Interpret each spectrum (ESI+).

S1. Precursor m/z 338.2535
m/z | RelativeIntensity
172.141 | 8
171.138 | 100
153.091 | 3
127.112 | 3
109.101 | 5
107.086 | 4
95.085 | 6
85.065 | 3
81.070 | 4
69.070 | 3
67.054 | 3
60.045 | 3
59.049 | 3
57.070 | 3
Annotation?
[M+NH4]+ of C16H32O6; a weak lead is 2-[2-[2-(2-hydroxyethoxy)ethoxy]ethoxy]ethyl octanoate, CCCCCCCC(=O)OCCOCCOCCOCCO or something close to it. RT 5.4 min.
Assigned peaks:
- m/z 81.070 C6H9+
- m/z 95.085 C7H11+
- m/z 107.086 C8H11+
- m/z 109.101 C8H13+
- m/z 171.138 C10H19O2+
Ranked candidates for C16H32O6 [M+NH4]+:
- 2-[2-[2-(2-hydroxyethoxy)ethoxy]ethoxy]ethyl octanoate, CCCCCCCC(=O)OCCOCCOCCOCCO, p=32%
- not listed, p=68%

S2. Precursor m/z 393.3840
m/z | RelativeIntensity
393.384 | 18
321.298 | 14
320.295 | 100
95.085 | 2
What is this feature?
[M]+ of C25H49N2O; a weak lead is CCCCCC=CCC=CCCCCCCCC(=O)NCCC[N+](C)(C)CC or something close to it. Class: Fatty Acyls. RT 6.4 min.
Assigned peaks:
- m/z 320.295 C21H38NO+ loss of C4H11N
- m/z 393.384 C25H49N2O+ precursor
Ranked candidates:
- CCCCCC=CCC=CCCCCCCCC(=O)NCCC[N+](C)(C)CC as [M]+, p=54%
- N-[3-(diethylamino)propyl]octadeca-9,12-dienamide, CCCCCC=CCC=CCCCCCCCC(=O)NCCCN(CC)CC as [M+H]+, p=3%
- not listed, p=43%

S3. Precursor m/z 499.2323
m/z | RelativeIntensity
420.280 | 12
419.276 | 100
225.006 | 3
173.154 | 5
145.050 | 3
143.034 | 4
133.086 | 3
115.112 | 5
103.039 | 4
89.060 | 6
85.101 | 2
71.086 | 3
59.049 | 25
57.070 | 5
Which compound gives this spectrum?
[M+Na]+ of C23H40O8S; best candidate, uncertain: CCCCCCCCCc1ccc(OCCOCCOCCOCCOS(=O)(=O)O)cc1. RT 6.5 min.
Assigned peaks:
- m/z 57.070 C4H9+
- m/z 59.049 C3H7O+
- m/z 89.060 C4H9O2+
- m/z 115.112 C7H15O+
- m/z 143.034 C6H7O4+
- m/z 173.154 C10H21O2+
- m/z 419.276 C23H40NaO5+ loss of SO3
Ranked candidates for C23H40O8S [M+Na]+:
- CCCCCCCCCc1ccc(OCCOCCOCCOCCOS(=O)(=O)O)cc1, p=66%
- not listed, p=34%

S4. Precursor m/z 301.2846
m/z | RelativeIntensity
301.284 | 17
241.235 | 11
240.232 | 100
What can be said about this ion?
Likely lauramidopropyl dimethylamine oxide, CCCCCCCCCCCC(=O)NCCC[N+](C)(C)[O-] or a close isomer (C17H36N2O2, [M+H]+). Class: Fatty Acyls. RT 5.2 min.
Assigned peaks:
- m/z 240.232 C15H30NO+ loss of C2H7NO
- m/z 301.284 C17H37N2O2+ precursor
Ranked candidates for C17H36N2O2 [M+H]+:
- lauramidopropyl dimethylamine oxide, CCCCCCCCCCCC(=O)NCCC[N+](C)(C)[O-], p=76%
- not listed, p=24%

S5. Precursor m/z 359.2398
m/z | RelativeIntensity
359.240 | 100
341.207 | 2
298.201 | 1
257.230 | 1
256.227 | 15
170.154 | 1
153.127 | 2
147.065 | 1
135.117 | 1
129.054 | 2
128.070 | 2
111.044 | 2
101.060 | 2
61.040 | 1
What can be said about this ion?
Tentative composition C17H36NaO6+. Another ion of the same compound would help confirm this. RT 4.9 min.

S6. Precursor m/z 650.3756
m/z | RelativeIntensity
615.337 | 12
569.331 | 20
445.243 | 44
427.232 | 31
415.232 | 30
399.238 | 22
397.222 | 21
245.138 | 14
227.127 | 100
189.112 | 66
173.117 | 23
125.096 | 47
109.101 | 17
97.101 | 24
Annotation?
Tentative composition C31H56NO13+. RT 5.6 min.
Assigned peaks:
- m/z 97.101 C7H13+
- m/z 109.101 C8H13+
- m/z 125.096 C8H13O+
- m/z 173.117 C9H17O3+
- m/z 189.112 C9H17O4+
- m/z 227.127 C12H19O4+
- m/z 245.138 C12H21O5+
- m/z 397.222 C21H33O7+
- m/z 399.238 C21H35O7+
- m/z 415.232 C21H35O8+
- m/z 427.232 C22H35O8+
- m/z 445.243 C22H37O9+
- m/z 569.331 C30H49O10+ loss of CH7NO3
- m/z 615.337 C31H51O12+ loss of H2O + NH3

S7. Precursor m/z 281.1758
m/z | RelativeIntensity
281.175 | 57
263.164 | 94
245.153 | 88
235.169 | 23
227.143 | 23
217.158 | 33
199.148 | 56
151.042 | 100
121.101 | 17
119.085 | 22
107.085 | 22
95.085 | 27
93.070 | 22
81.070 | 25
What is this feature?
C16H25O4+; most likely C16H24O4 as [M+H]+. No structure assigned. RT 4.7 min.
Assigned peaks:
- m/z 81.070 C6H9+
- m/z 93.070 C7H9+
- m/z 95.085 C7H11+
- m/z 107.085 C8H11+
- m/z 119.085 C9H11+
- m/z 121.101 C9H13+
- m/z 199.148 C15H19+ loss of CH6O4
- m/z 217.158 C15H21O+ loss of CH2O2 + H2O
- m/z 227.143 C16H19O+ loss of 3 H2O
- m/z 235.169 C15H23O2+ loss of CH2O2
- m/z 245.153 C16H21O2+ loss of 2 H2O
- m/z 263.164 C16H23O3+ loss of H2O
- m/z 281.175 C16H25O4+ precursor
Ranked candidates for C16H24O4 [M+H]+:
- CC1CCCC=CC2CC(O)CC2C(O)C=CC(=O)O1, p=27%
- not listed, p=73%

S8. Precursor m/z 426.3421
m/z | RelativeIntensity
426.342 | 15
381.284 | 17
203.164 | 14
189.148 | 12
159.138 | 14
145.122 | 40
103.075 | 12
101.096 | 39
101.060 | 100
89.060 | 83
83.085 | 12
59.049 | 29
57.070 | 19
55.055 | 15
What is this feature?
Tentative composition C21H48NO7+. RT 4.9 min.
Assigned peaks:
- m/z 55.055 C4H7+
- m/z 57.070 C4H9+
- m/z 59.049 C3H7O+
- m/z 83.085 C6H11+
- m/z 89.060 C4H9O2+
- m/z 101.060 C5H9O2+
- m/z 101.096 C6H13O+
- m/z 103.075 C5H11O2+
- m/z 145.122 C8H17O2+
- m/z 159.138 C9H19O2+
- m/z 189.148 C10H21O3+
- m/z 203.164 C11H23O3+
- m/z 381.284 C19H41O7+ loss of C2H7N
- m/z 426.342 C21H48NO7+ precursor

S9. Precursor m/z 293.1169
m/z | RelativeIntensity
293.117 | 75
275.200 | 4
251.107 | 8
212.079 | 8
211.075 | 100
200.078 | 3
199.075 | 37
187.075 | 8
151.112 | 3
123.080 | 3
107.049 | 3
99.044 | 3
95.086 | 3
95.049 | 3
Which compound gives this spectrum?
C19H17O3+; most likely C19H16O3 as [M+H]+. No structure assigned. RT 5.2 min.
Assigned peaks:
- m/z 187.075 C12H11O2+
- m/z 199.075 C13H11O2+ loss of C6H6O
- m/z 211.075 C14H11O2+ loss of C5H6O
- m/z 251.107 C17H15O2+ loss of C2H2O
- m/z 293.117 C19H17O3+ precursor

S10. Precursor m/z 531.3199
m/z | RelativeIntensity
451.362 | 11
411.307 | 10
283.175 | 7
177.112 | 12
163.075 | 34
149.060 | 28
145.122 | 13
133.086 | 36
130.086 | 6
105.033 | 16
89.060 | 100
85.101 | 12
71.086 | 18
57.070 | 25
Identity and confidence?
C24H51O10S+; most likely C24H50O10S as [M+H]+. No structure assigned. RT 6.8 min.
Assigned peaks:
- m/z 57.070 C4H9+
- m/z 71.086 C5H11+
- m/z 85.101 C6H13+
- m/z 89.060 C4H9O2+
- m/z 105.033 C7H5O+
- m/z 133.086 C6H13O3+
- m/z 145.122 C8H17O2+
- m/z 149.060 C9H9O2+
- m/z 163.075 C10H11O2+
- m/z 177.112 C8H17O4+
- m/z 283.175 C12H27O7+
- m/z 451.362 C24H51O7+ loss of SO3
Ranked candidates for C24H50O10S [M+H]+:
- CCCCCCCCCCCCOCCOCCOCCOCCOCCOCCOS(=O)(=O)O, p=49%
- not listed, p=51%

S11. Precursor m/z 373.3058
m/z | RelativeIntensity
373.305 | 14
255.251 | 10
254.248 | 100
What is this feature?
[M+H]+ of C20H40N2O4; a weak lead is CCCCCCCCCCCCCC(=O)NCCN(CCO)CC(=O)O or something close to it. Class: Carboxylic acids and derivatives. RT 5.7 min.
Assigned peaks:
- m/z 254.248 C16H32NO+
- m/z 373.305 C20H41N2O4+ precursor
Ranked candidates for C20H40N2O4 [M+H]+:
- CCCCCCCCCCCCCC(=O)NCCN(CCO)CC(=O)O, p=51%
- not listed, p=49%

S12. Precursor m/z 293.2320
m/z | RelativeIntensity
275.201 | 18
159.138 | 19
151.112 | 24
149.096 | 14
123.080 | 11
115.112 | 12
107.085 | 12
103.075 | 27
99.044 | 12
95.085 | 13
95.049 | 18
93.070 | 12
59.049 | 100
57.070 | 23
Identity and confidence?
Tentative composition C15H33O5+. RT 4.9 min.
Assigned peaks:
- m/z 57.070 C4H9+
- m/z 59.049 C3H7O+
- m/z 93.070 C7H9+
- m/z 95.049 C6H7O+
- m/z 95.085 C7H11+
- m/z 99.044 C5H7O2+
- m/z 103.075 C5H11O2+
- m/z 107.085 C8H11+
- m/z 115.112 C7H15O+
- m/z 123.080 C8H11O+
- m/z 149.096 C10H13O+
- m/z 151.112 C10H15O+
- m/z 159.138 C9H19O2+

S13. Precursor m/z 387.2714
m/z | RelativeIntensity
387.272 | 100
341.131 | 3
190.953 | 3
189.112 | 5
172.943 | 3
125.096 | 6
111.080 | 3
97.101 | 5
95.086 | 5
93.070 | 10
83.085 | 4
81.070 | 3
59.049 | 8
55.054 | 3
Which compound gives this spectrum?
C19H40NaO6+; most likely C19H40O6 as [M+Na]+. No structure assigned. Class: Organooxygen compounds. Another ion of the same compound would help confirm this. RT 5.9 min.
Assigned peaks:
- m/z 55.054 C4H7+
- m/z 59.049 C3H7O+
- m/z 81.070 C6H9+
- m/z 83.085 C6H11+
- m/z 93.070 C7H9+
- m/z 95.086 C7H11+
- m/z 97.101 C7H13+
- m/z 111.080 C7H11O+
- m/z 125.096 C8H13O+
- m/z 189.112 C9H17O4+
- m/z 387.272 C19H40NaO6+ precursor

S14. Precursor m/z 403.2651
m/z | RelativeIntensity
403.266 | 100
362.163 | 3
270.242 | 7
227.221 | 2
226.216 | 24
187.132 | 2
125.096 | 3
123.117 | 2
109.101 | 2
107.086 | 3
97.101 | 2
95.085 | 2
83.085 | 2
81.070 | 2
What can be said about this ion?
By mass alone: 125.096 C8H13O+, 123.117 C9H15+, 109.101 C8H13+, 107.086 C8H11+, 97.101 C7H13+, 95.085 C7H11+, 83.085 C6H11+, 81.070 C6H9+. RT 5.1 min.

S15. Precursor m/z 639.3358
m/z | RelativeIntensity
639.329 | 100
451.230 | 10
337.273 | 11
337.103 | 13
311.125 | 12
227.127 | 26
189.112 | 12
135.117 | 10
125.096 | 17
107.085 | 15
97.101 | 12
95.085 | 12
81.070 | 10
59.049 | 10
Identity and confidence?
By mass alone: 135.117 C10H15+, 125.096 C8H13O+, 107.085 C8H11+, 97.101 C7H13+, 95.085 C7H11+, 81.070 C6H9+, 59.049 C3H7O+. RT 6.1 min.

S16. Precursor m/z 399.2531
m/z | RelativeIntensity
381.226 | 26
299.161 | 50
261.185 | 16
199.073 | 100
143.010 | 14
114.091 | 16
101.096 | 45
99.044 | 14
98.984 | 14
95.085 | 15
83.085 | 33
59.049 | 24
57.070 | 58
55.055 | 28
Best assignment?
By mass alone: 114.091 C6H12NO+, 101.096 C6H13O+, 99.044 C5H7O2+, 95.085 C7H11+, 83.085 C6H11+, 59.049 C3H7O+, 57.070 C4H9+, 55.055 C4H7+. RT 4.7 min.

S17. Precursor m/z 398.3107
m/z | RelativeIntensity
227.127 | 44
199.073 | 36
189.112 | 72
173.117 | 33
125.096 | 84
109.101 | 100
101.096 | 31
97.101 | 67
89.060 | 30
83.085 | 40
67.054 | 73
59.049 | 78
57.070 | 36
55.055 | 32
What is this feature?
C19H44NO7+; most likely C19H40O7 as [M+NH4]+. No structure assigned. This scan alone may not settle the call. RT 5.1 min.
Assigned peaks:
- m/z 55.055 C4H7+
- m/z 57.070 C4H9+
- m/z 59.049 C3H7O+
- m/z 67.054 C5H7+
- m/z 83.085 C6H11+
- m/z 89.060 C4H9O2+
- m/z 97.101 C7H13+
- m/z 101.096 C6H13O+
- m/z 109.101 C8H13+
- m/z 125.096 C8H13O+
- m/z 173.117 C9H17O3+
- m/z 189.112 C9H17O4+

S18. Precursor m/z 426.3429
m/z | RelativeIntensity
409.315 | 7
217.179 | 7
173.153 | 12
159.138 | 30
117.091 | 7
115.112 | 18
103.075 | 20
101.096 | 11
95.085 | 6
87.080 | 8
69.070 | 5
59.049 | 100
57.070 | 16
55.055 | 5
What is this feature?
C21H48NO7+; most likely C21H44O7 as [M+NH4]+. No structure assigned. Class: Organooxygen compounds. RT 5.7 min.
Assigned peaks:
- m/z 55.055 C4H7+
- m/z 57.070 C4H9+
- m/z 59.049 C3H7O+
- m/z 69.070 C5H9+
- m/z 87.080 C5H11O+
- m/z 95.085 C7H11+
- m/z 101.096 C6H13O+
- m/z 103.075 C5H11O2+
- m/z 115.112 C7H15O+
- m/z 117.091 C6H13O2+
- m/z 159.138 C9H19O2+
- m/z 173.153 C10H21O2+
- m/z 217.179 C12H25O3+
- m/z 409.315 C21H45O7+ loss of NH3

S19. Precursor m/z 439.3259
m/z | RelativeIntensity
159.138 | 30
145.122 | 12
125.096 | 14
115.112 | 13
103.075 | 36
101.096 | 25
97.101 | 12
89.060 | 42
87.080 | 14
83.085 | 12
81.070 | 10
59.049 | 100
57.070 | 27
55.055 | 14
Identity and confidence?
Ranked ion formulas (unconfirmed): C22H47O8+ (score 0.67, explains 100%). Top candidate: [M+H]+ of C22H46O8. If C22H47O8+: peaks explained: 159.138 C9H19O2+, 145.122 C8H17O2+, 125.096 C8H13O+, 115.112 C7H15O+, 103.075 C5H11O2+, 101.096 C6H13O+, 97.101 C7H13+, 89.060 C4H9O2+, 87.080 C5H11O+, 83.085 C6H11+, 81.070 C6H9+, 59.049 C3H7O+, 57.070 C4H9+, 55.055 C4H7+. RT 5.3 min.

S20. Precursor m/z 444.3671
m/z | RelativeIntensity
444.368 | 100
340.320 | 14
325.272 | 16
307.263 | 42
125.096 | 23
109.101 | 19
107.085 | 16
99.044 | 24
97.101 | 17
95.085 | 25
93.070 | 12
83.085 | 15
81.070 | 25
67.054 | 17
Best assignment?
Ranked ion formulas (unconfirmed): C25H50NO5+ (score 0.56, explains 84%). If C25H50NO5+: peaks explained: 340.320 C21H42NO2+, 325.272 C20H37O3+, 125.096 C8H13O+, 109.101 C8H13+, 107.085 C8H11+, 99.044 C5H7O2+, 97.101 C7H13+, 95.085 C7H11+, 93.070 C7H9+, 83.085 C6H11+, 81.070 C6H9+, 67.054 C5H7+. RT 5.7 min.

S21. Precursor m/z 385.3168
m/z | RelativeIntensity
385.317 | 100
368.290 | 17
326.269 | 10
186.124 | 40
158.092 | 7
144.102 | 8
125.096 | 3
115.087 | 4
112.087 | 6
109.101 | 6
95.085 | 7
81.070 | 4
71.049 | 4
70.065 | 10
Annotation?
Likely Ethyl lauroyl arginate, CCCCCCCCCCCC(=O)NC(CCCN=C(N)N)C(=O)OCC or a close isomer (C20H40N4O3, [M+H]+). Class: Carboxylic acids and derivatives. RT 5.6 min.
Assigned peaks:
- m/z 70.065 C4H8N+
- m/z 71.049 C4H7O+
- m/z 81.070 C6H9+
- m/z 95.085 C7H11+
- m/z 109.101 C8H13+
- m/z 112.087 C5H10N3+
- m/z 115.087 C5H11N2O+
- m/z 125.096 C8H13O+
- m/z 144.102 C7H14NO2+
- m/z 158.092 C6H12N3O2+
- m/z 186.124 C8H16N3O2+
- m/z 326.269 C19H36NO3+ loss of CH5N3
- m/z 368.290 C20H38N3O3+ loss of NH3
- m/z 385.317 C20H41N4O3+ precursor
Ranked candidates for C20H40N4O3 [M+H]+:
- Ethyl lauroyl arginate, CCCCCCCCCCCC(=O)NC(CCCN=C(N)N)C(=O)OCC, p=75%
- not listed, p=25%

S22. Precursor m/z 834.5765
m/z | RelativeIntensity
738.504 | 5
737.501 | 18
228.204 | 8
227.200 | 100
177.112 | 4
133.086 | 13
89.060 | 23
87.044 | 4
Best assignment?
Likely CCCCCCCCCCCC(=O)OCCOCCOCCOCCOCCOCCOCCOCCOCCOCCOCCOCCOCCOCCO or a close isomer (C40H80O16, [M+NH4]+). Class: Fatty Acyls. RT 6.9 min.
Assigned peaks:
- m/z 89.060 C4H9O2+
- m/z 133.086 C6H13O3+
- m/z 177.112 C8H17O4+
- m/z 227.200 C14H27O2+
- m/z 737.501 C38H73O13+ loss of C2H11NO3
Ranked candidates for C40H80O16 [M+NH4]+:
- CCCCCCCCCCCC(=O)OCCOCCOCCOCCOCCOCCOCCOCCOCCOCCOCCOCCOCCOCCO, p=74%
- not listed, p=26%

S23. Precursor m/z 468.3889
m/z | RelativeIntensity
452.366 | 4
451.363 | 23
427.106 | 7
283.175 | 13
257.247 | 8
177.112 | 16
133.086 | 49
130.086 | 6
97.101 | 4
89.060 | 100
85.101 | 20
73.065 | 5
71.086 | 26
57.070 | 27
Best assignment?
[M+NH4]+ of C24H50O7; a weak lead is Hexaethylene glycol monododecyl ether, CCCCCCCCCCCCOCCOCCOCCOCCOCCOCCO or something close to it. Class: Organooxygen compounds. RT 6.7 min.
Assigned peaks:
- m/z 57.070 C4H9+
- m/z 71.086 C5H11+
- m/z 73.065 C4H9O+
- m/z 85.101 C6H13+
- m/z 97.101 C7H13+
- m/z 257.247 C16H33O2+
- m/z 283.175 C12H27O7+
- m/z 451.363 C24H51O7+ loss of NH3
Ranked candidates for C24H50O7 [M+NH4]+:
- Hexaethylene glycol monododecyl ether, CCCCCCCCCCCCOCCOCCOCCOCCOCCOCCO, p=57%
- not listed, p=43%

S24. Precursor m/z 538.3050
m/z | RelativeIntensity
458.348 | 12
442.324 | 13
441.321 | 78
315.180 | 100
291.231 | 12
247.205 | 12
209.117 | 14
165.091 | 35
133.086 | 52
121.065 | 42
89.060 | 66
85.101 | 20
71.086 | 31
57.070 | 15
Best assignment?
[M+NH4]+ of C25H44O9S; a weak lead is CCCCCCCCCc1ccc(OCCOCCOCCOCCOCCOS(=O)(=O)O)cc1 or something close to it. RT 6.5 min.
Assigned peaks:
- m/z 57.070 C4H9+
- m/z 71.086 C5H11+
- m/z 85.101 C6H13+
- m/z 89.060 C4H9O2+
- m/z 121.065 C8H9O+
- m/z 133.086 C6H13O3+
- m/z 165.091 C10H13O2+
- m/z 209.117 C12H17O3+
- m/z 247.205 C17H27O+
- m/z 291.231 C19H31O2+
- m/z 315.180 C16H27O6+
- m/z 441.321 C25H45O6+ loss of H3NO3S
- m/z 458.348 C25H48NO6+ loss of SO3
Ranked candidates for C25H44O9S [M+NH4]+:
- CCCCCCCCCc1ccc(OCCOCCOCCOCCOCCOS(=O)(=O)O)cc1, p=29%
- CCCCCCC(C)(C)c1ccc(OCCOCCOCCOCCOCCOS(=O)(=O)O)cc1 (in silico), p=9%
- not listed, p=62%

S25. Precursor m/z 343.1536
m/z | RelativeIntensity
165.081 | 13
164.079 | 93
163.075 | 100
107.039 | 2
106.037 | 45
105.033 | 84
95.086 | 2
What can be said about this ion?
[M+H]+ of C20H22O5; best candidate, uncertain: Di(propylene glycol) dibenzoate, CC(COCC(C)OC(=O)c1ccccc1)OC(=O)c1ccccc1. Class: Benzene and substituted derivatives. RT 6.6 min.
Assigned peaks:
- m/z 105.033 C7H5O+
- m/z 163.075 C10H11O2+
Ranked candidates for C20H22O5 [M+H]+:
- Di(propylene glycol) dibenzoate, CC(COCC(C)OC(=O)c1ccccc1)OC(=O)c1ccccc1, p=59%
- 2-(2-benzoyloxypropoxy)propyl benzoate, CC(COC(=O)c1ccccc1)OCC(C)OC(=O)c1ccccc1, p=11%
- 3-(3-benzoyloxypropoxy)propyl benzoate, O=C(OCCCOCCCOC(=O)c1ccccc1)c1ccccc1, p=10%
- 2-(1-benzoyloxypropan-2-yloxy)propyl benzoate, CC(COC(=O)c1ccccc1)OC(C)COC(=O)c1ccccc1, p=9%
- not listed, p=11%

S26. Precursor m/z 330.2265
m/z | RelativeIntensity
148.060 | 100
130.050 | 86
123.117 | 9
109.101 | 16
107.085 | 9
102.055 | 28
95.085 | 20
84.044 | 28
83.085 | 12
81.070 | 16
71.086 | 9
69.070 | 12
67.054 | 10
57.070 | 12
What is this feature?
Likely glutamate dodecanoic acid, CCCCCCCCCCCC(=O)NC(CCC(=O)O)C(=O)O or a close isomer (C17H31NO5, [M+H]+). Class: Carboxylic acids and derivatives. RT 5.8 min.
Assigned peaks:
- m/z 57.070 C4H9+
- m/z 67.054 C5H7+
- m/z 69.070 C5H9+
- m/z 71.086 C5H11+
- m/z 81.070 C6H9+
- m/z 83.085 C6H11+
- m/z 84.044 C4H6NO+
- m/z 95.085 C7H11+
- m/z 102.055 C4H8NO2+
- m/z 107.085 C8H11+
- m/z 109.101 C8H13+
- m/z 123.117 C9H15+
- m/z 130.050 C5H8NO3+
- m/z 148.060 C5H10NO4+
Ranked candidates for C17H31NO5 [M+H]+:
- glutamate dodecanoic acid, CCCCCCCCCCCC(=O)NC(CCC(=O)O)C(=O)O, p=76%
- not listed, p=24%

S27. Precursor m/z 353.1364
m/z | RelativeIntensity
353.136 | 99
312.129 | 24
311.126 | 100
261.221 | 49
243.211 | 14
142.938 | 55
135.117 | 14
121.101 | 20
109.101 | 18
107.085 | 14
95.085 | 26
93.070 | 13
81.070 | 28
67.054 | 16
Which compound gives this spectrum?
Tentative composition C19H22NaO5+. RT 5.8 min.
Assigned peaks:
- m/z 67.054 C5H7+
- m/z 81.070 C6H9+
- m/z 93.070 C7H9+
- m/z 95.085 C7H11+
- m/z 107.085 C8H11+
- m/z 109.101 C8H13+
- m/z 121.101 C9H13+
- m/z 135.117 C10H15+
- m/z 311.126 C17H20NaO4+ loss of C2H2O
- m/z 353.136 C19H22NaO5+ precursor

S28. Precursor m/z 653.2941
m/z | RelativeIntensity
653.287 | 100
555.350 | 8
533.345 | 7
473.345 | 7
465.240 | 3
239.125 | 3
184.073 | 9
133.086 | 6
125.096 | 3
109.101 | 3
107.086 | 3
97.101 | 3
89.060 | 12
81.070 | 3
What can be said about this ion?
By mass alone: 133.086 C6H13O3+, 125.096 C8H13O+, 109.101 C8H13+, 107.086 C8H11+, 97.101 C7H13+, 89.060 C4H9O2+, 81.070 C6H9+. Possible markers: 133.086 (polyethylene glycol unit), 89.060 (polyethylene glycol unit). RT 6.6 min.

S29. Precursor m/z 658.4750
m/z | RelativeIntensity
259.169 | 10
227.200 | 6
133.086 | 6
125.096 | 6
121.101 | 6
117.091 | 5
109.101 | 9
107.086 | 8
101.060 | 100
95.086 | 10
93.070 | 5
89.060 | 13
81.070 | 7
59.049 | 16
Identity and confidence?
By mass alone: 133.086 C6H13O3+, 125.096 C8H13O+, 121.101 C9H13+, 117.091 C6H13O2+, 109.101 C8H13+, 107.086 C8H11+, 101.060 C5H9O2+, 95.086 C7H11+, 93.070 C7H9+, 89.060 C4H9O2+, 81.070 C6H9+, 59.049 C3H7O+. RT 6.4 min.

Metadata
Source given for the study: built environment
MS platform: Q Exactive
Sample: surface location: couch_Rarmrest; extract: 50% ethanol; material: cloth surface swab; method: C18 positive ESI Q Exactive Plus; setting: office building
Project: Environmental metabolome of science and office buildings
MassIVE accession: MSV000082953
